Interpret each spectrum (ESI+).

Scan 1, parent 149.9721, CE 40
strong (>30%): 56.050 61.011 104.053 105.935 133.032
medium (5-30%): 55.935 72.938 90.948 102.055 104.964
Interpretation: Unassigned. The spectrum may be mixed. RT = 123 s

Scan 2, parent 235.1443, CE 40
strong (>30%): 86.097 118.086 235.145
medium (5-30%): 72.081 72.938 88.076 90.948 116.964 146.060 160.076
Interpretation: By mass alone: 88.076 C4H10NO+, 86.097 C5H12N+, 72.081 C4H10N+. Commonly read as 86.097 (leucine or isoleucine immonium), though other structures fit. The spectrum may be mixed. RT = 124 s

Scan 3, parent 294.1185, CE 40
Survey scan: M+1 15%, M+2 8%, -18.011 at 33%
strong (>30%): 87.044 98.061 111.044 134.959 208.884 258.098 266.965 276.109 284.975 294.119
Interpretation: Ion C11H20NO8+, likely [M+H]+ of C11H19NO8; structure open. Much of the strong signal is not assigned to this ion. RT = 124 s

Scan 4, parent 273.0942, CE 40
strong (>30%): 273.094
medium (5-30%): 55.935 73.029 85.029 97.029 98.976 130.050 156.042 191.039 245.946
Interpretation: By mass alone: 97.029 C5H5O2+, 85.029 C4H5O2+, 73.029 C3H5O2+. The spectrum may be mixed. RT = 124 s

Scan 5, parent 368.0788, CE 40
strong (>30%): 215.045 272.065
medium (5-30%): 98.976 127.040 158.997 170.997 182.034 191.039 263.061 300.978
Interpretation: By mass alone: 127.040 C6H7O3+. RT = 124 s

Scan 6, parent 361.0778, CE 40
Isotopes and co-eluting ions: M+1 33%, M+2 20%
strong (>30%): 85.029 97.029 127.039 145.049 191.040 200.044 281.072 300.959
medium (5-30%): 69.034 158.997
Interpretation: By mass alone: 97.029 C5H5O2+, 85.029 C4H5O2+, 69.034 C4H5O+. RT = 124 s

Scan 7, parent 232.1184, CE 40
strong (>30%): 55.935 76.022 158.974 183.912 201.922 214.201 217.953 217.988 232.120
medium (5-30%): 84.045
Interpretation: By mass alone: 84.045 C4H6NO+. Commonly read as 84.045 (glutamate or glutamine fragment), though other structures fit. The spectrum may be mixed. RT = 125 s

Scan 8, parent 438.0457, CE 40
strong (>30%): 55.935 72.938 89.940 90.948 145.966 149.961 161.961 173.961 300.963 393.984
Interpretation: Reads as inorganic or metal-containing ion. The spectrum may be mixed. RT = 125 s

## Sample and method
Species: Triticum aestivum
Instrument: Thermo Q Exactive HF-X Orbitrap
Run details: material: grain; method: positive polarity, C18; extract: 80% methanol; strain: Zhoumai 22; chromatography: Reversed phase; Thermo Hypersil GOLD C18 (100 x 2.1mm, 1.9um); cultivar: ZM22
Dataset: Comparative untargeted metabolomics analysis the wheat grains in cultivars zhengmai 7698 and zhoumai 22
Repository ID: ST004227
